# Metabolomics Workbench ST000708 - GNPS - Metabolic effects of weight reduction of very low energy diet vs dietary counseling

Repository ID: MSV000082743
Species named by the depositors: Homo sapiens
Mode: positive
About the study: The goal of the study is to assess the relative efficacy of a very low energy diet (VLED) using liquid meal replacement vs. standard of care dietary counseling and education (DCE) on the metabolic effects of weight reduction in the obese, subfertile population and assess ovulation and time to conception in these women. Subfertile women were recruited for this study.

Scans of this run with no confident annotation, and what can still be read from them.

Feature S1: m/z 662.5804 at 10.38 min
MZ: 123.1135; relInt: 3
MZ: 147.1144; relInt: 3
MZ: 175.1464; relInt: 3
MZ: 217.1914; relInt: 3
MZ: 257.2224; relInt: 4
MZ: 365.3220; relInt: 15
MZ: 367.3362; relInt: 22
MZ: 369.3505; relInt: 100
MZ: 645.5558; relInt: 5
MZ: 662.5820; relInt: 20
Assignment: A weak lead: CE 18:4, C45H72O2, [M+NH4]+.
Peaks:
- 365.3220 = C27H41+
- 367.3362 = C27H43+
- 369.3505 = C27H45+
- 662.5820 = precursor

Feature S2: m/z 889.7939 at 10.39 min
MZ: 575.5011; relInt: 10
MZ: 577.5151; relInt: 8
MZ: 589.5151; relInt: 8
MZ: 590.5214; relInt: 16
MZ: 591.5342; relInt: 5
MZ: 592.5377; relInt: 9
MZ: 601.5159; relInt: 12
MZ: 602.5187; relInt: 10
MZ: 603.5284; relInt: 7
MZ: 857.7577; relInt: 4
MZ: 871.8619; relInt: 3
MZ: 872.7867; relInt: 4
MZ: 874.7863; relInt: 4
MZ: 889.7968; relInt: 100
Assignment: Ion formula probably C55H105N2O6+. This ion alone may not settle the call.
Peaks:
- 577.5151 = C32H69N2O6+
- 589.5151 = C33H69N2O6+
- 591.5342 = C38H71O4+
- 603.5284 = C34H71N2O6+
- 889.7968 = precursor

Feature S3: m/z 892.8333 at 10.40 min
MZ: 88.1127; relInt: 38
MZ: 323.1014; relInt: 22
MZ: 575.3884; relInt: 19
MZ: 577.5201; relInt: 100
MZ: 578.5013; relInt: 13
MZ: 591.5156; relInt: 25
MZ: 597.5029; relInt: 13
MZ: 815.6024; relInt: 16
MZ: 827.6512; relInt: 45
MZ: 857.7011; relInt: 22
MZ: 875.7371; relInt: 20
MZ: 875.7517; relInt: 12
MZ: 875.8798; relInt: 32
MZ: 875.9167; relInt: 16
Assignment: The ion is C56H110NO6+.

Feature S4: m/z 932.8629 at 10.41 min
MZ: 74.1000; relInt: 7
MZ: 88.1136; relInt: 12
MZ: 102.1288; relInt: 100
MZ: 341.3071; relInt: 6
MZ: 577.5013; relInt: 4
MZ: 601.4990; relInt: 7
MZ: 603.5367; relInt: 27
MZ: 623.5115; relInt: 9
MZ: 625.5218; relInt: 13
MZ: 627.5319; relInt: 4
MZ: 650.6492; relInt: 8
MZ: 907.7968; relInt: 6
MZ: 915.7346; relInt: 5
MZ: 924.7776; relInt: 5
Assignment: Ion formula probably C59H114NO6+. This scan alone may not settle the call.

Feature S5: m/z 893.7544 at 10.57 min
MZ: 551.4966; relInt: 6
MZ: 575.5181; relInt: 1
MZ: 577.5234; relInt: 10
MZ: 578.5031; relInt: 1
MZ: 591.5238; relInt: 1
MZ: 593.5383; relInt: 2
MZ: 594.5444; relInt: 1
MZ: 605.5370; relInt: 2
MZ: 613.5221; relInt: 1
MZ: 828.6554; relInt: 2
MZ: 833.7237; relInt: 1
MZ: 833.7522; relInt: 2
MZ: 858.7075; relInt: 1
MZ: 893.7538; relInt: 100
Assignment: The ion is C56H102NaO6+. This ion alone may not settle the call.

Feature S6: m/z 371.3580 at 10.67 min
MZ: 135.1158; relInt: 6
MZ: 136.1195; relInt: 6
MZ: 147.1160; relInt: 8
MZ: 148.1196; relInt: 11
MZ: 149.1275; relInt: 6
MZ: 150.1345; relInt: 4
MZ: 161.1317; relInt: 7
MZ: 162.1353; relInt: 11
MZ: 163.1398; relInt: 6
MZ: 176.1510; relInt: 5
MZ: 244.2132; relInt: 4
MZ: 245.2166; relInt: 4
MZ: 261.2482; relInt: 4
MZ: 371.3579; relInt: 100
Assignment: By mass alone: 161.1317 C12H17+, 149.1275 C6H17N2O2+, 147.1160 C11H15+. No confident formula. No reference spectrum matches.

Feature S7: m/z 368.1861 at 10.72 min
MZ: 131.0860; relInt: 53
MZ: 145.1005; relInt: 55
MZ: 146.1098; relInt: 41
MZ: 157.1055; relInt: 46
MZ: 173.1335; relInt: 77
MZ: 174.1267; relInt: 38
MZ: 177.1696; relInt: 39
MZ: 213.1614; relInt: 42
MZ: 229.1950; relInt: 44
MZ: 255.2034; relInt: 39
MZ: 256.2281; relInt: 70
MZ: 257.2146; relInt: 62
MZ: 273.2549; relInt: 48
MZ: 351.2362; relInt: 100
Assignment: By mass alone: 145.1005 C11H13+, 131.0860 C10H11+. No confident formula. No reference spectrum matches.

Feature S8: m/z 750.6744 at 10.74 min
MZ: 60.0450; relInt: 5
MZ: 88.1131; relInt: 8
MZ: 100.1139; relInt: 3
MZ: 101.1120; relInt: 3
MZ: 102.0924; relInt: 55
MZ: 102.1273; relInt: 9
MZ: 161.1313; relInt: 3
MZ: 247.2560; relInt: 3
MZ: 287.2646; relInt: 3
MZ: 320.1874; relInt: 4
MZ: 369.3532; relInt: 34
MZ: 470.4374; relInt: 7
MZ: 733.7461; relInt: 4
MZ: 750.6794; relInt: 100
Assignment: By mass alone: 102.1273 C6H16N+, 60.0450 C2H6NO+. No confident formula. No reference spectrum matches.

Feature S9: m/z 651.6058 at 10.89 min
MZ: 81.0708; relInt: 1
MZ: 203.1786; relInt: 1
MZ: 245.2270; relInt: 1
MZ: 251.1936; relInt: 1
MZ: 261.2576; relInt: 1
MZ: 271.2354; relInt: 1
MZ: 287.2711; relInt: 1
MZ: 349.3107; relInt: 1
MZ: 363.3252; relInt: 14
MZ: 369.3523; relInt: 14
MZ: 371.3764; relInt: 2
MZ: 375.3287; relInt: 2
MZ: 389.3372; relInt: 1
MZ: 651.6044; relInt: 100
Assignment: A weak lead: CE 18:1, C45H78O2, [M+H]+.
Peaks:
- 81.0708 = C6H9+
- 203.1786 = C15H23+
- 245.2270 = C18H29+
- 261.2576 = C19H33+
- 349.3107 = C23H41O2+
- 363.3252 = C24H43O2+
- 369.3523 = C27H45+
- 651.6044 = precursor

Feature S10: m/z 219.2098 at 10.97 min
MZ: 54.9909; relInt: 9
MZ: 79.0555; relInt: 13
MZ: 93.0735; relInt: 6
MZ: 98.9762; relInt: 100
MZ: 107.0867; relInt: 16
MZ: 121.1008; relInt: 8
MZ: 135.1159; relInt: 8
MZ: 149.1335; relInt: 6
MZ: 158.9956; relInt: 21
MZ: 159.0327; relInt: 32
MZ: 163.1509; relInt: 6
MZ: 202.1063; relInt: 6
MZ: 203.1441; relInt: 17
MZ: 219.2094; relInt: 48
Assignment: Ion formula probably C16H27+. The call may need more than this one scan. Much of the strong signal is not assigned to this ion.

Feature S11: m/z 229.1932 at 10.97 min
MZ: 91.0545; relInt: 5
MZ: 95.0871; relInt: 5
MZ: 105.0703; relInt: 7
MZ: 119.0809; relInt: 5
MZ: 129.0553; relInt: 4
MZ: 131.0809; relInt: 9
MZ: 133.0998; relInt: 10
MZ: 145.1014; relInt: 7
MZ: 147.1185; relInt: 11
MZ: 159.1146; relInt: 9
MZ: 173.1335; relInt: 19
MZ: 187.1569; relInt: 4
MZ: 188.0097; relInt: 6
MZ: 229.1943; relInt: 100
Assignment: The ion is C17H25+. This scan alone may not settle the call.

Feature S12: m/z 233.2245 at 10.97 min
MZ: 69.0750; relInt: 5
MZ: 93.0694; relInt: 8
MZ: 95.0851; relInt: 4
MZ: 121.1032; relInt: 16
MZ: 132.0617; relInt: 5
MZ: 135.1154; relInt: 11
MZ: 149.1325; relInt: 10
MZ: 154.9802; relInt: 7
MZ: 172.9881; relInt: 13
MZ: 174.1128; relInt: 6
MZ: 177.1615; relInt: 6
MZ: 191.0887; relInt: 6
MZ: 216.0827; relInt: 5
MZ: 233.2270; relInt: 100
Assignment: Ion formula probably C17H29+. This scan alone may not settle the call.

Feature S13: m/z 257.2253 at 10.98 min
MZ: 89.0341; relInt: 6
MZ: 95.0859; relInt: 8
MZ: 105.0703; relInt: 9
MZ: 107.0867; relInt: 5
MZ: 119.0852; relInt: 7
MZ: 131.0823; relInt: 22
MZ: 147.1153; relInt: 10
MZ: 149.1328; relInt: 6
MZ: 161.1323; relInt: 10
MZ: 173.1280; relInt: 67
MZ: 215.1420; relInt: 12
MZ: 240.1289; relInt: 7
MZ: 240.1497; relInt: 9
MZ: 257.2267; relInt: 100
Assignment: Ion formula probably C19H29+. The call may need more than this one scan.

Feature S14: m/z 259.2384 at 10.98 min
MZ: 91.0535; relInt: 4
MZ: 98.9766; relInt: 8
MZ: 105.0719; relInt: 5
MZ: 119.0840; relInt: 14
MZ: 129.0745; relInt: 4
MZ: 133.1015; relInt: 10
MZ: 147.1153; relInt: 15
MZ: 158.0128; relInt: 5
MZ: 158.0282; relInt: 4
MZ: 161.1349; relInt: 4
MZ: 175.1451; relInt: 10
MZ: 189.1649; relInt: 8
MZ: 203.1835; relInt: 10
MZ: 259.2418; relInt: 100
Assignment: No confident formula. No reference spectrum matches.

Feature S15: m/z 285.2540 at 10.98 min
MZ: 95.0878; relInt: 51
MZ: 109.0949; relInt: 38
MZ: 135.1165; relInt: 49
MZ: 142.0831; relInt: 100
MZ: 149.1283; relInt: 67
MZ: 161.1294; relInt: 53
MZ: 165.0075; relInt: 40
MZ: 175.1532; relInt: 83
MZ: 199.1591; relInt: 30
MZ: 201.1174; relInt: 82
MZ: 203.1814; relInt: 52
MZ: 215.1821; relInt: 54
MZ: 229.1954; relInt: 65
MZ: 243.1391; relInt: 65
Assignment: By mass alone: 149.1283 C6H17N2O2+, 135.1165 C10H15+. No confident formula. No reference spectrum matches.

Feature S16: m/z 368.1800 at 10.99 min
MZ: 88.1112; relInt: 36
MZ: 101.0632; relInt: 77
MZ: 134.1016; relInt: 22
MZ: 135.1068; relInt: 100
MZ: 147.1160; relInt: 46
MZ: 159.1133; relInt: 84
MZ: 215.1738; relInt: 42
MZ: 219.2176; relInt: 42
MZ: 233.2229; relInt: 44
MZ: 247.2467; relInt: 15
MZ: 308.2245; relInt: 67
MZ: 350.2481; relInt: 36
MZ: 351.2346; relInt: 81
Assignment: By mass alone: 147.1160 C11H15+, 88.1112 C5H14N+. No confident formula. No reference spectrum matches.

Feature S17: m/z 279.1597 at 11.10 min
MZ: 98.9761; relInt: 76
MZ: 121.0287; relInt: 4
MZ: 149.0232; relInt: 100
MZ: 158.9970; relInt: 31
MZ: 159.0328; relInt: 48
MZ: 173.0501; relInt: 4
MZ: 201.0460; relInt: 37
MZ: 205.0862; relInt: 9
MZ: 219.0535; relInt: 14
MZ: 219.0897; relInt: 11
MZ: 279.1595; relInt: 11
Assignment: Likely calcium adduct ion: CaC10H27N2O4+.

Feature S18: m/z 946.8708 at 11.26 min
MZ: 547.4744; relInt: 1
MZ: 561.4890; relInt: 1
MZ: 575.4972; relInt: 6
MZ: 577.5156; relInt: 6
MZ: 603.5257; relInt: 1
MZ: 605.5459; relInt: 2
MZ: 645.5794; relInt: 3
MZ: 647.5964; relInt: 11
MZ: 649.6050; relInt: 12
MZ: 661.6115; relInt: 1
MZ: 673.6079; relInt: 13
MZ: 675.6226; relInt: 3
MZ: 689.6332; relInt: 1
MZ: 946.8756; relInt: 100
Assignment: The ion is C60H116NO6+.

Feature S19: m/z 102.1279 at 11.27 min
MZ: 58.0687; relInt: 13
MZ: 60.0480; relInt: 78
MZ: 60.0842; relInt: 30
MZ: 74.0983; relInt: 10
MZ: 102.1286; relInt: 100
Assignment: Ion formula probably C6H16N+. Much of the strong signal is not assigned to this ion.

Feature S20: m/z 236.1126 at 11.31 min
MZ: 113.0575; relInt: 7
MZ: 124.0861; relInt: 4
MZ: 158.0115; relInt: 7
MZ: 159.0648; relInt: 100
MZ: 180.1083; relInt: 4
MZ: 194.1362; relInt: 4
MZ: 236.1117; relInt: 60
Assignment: [M+NH4]+ of C9H14O6; probably triacetin, CC(=O)OCC(COC(C)=O)OC(C)=O or a near isomer.
Candidates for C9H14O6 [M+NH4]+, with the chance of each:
- 0.39 triacetin, CC(=O)OCC(COC(C)=O)OC(C)=O
- 0.61 other
Peaks:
- 159.0648 = C7H11O4+
- 236.1117 = precursor

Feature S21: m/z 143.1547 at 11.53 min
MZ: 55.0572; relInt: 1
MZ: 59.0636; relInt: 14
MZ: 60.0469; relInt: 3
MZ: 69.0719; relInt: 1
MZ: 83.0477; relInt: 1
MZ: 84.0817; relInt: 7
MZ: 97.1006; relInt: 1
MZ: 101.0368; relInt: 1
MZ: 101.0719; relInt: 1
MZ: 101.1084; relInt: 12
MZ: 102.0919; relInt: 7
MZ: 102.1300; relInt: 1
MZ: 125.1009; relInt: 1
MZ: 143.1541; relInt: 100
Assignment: Ion formula probably C8H19N2+. The call may need more than this one scan.

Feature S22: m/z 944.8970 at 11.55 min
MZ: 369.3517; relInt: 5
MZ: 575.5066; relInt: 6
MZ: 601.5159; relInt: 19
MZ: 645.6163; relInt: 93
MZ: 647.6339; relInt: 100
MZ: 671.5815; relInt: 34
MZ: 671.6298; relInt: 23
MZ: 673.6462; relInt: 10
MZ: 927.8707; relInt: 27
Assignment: Ion formula probably C61H118NO5+.
Peaks:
- 369.3517 = C27H45+
- 575.5066 = C37H67O4+
- 645.6163 = C43H81O3+
- 647.6339 = C43H83O3+
- 671.6298 = C45H83O3+
- 673.6462 = C45H85O3+
- 927.8707 = C61H115O5+

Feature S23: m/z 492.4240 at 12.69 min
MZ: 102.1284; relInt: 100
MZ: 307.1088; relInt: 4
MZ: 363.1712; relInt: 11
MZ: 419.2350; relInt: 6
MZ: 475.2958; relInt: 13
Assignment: By mass alone: 102.1284 C6H16N+. Formula candidates: C27H58NO6+ (42% of fragment height). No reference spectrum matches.

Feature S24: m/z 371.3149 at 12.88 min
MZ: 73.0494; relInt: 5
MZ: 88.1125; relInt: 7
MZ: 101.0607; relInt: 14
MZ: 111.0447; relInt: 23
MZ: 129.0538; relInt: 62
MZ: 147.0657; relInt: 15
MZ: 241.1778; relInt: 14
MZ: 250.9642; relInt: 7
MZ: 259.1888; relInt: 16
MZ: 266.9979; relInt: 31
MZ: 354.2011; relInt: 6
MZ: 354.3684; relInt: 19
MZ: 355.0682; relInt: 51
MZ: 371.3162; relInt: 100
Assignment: Likely formula C22H42O4 ([M+H]+, ion C22H43O4+).
Candidates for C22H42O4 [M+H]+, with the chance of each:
- 0.30 Di(2-ethylhexyl) adipate, CCCCC(CC)COC(=O)CCCCC(=O)OCC(CC)CCCC
- 0.10 Dioctyl adipate, CCCCCCCCOC(=O)CCCCC(=O)OCCCCCCCC
- 0.60 other
Peaks:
- 101.0607 = C5H9O2+
- 111.0447 = C6H7O2+
- 129.0538 = C6H9O3+
- 147.0657 = C6H11O4+
- 259.1888 = C14H27O4+
- 371.3162 = precursor

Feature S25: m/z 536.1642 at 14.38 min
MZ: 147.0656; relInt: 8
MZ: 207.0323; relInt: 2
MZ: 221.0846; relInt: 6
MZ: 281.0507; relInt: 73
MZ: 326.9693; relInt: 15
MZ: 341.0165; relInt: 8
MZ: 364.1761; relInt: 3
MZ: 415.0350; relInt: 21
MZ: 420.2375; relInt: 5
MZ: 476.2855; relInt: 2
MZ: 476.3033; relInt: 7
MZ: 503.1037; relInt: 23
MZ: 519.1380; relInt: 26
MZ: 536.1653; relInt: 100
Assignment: Likely siloxane background ion.

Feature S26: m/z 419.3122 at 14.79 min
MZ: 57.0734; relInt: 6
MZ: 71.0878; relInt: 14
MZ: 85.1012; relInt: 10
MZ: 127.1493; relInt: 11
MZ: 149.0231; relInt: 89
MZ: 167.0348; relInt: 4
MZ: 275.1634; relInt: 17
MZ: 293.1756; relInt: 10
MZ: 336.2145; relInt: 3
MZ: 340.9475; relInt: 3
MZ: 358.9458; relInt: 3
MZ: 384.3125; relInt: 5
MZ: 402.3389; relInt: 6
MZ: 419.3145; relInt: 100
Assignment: By mass alone: 85.1012 C6H13+. No confident formula. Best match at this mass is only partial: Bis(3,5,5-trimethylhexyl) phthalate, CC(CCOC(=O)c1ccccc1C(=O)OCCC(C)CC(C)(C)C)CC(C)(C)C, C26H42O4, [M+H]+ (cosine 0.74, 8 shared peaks).

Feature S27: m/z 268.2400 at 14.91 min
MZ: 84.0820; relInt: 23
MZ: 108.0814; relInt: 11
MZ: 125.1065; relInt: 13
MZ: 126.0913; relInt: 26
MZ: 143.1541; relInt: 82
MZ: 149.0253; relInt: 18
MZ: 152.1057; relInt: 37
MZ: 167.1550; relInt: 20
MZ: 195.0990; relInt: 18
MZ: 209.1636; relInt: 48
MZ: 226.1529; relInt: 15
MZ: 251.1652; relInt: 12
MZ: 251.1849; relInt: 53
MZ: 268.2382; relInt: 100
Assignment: By mass alone: 167.1550 C10H19N2+, 143.1541 C8H19N2+, 108.0814 C7H10N+. No confident formula. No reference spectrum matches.

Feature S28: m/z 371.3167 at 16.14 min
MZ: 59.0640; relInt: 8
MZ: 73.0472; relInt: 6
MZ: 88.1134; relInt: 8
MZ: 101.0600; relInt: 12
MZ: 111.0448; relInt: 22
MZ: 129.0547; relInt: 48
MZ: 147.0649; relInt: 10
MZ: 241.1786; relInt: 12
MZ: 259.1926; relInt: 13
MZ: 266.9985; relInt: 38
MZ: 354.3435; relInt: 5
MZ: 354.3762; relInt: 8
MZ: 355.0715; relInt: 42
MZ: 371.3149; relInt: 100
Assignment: Likely formula C22H42O4 ([M+H]+, ion C22H43O4+).

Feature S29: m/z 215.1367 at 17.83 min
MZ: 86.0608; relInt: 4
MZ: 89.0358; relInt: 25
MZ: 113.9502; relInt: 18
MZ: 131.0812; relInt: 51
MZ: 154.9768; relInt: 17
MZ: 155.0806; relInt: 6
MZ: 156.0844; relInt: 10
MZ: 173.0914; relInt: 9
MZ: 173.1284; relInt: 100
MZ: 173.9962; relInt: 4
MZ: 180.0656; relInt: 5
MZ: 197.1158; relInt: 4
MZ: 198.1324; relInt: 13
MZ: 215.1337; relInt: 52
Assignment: By mass alone: 173.0914 C7H13N2O3+, 131.0812 C5H11N2O2+. No confident formula. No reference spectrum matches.
